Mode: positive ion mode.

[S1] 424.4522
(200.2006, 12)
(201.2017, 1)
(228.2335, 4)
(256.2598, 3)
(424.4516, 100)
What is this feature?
[M+H]+ of C28H57NO; a weak lead is N-hexadecyldodecanamide, CCCCCCCCCCCCCCCCNC(=O)CCCCCCCCCCC or something close to it. RT = 11.4 min.
Peak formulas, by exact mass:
  200.2006 = C12H26NO+
  228.2335 = C14H30NO+ loss of C14H28
  424.4516 = precursor
Possible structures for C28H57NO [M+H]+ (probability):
  N-hexadecyldodecanamide, CCCCCCCCCCCCCCCCNC(=O)CCCCCCCCCCC 41%
  N-dodecylhexadecanamide, CCCCCCCCCCCCCCCC(=O)NCCCCCCCCCCCC 14%
  N-tetradecyltetradecanamide, CCCCCCCCCCCCCCNC(=O)CCCCCCCCCCCCC 10%
  N,N-dioctyldodecanamide, CCCCCCCCCCCC(=O)N(CCCCCCCC)CCCCCCCC 4%
  none of these 31%

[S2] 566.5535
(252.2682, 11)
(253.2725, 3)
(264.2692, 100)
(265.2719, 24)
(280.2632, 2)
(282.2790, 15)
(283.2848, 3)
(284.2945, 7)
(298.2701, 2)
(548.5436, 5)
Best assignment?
Tentatively the lipid Cer 36:1;O2 (C36H71NO3, [M+H]+). RT = 12.1 min.
Peak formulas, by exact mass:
  252.2682 = C17H34N+
  264.2692 = C18H34N+
  282.2790 = C18H36NO+
  284.2945 = C18H38NO+

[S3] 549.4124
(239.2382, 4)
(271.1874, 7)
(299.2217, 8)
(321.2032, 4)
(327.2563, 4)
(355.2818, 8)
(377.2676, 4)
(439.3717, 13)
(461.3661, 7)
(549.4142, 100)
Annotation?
Best ion formula, uncertain: C31H58NaO6+. Likely class: Glycerolipids. RT = 11.3 min.
Peak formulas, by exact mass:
  239.2382 = C16H31O+
  271.1874 = C13H28NaO4+
  299.2217 = C17H31O4+
  321.2032 = C17H30NaO4+
  355.2818 = C19H40NaO4+ loss of C12H18O2
  377.2676 = C21H38NaO4+ loss of C10H20O2
  549.4142 = precursor

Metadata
Source given for the study: food metagenome
MS platform: maXis
Study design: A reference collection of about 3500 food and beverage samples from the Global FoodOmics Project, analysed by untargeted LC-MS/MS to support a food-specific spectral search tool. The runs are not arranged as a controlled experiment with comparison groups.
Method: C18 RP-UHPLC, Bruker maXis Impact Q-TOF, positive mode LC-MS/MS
Extract: ethanol
Material: food and beverage
Study: Global Foodomics dataset 3500
Keywords: food
Accession: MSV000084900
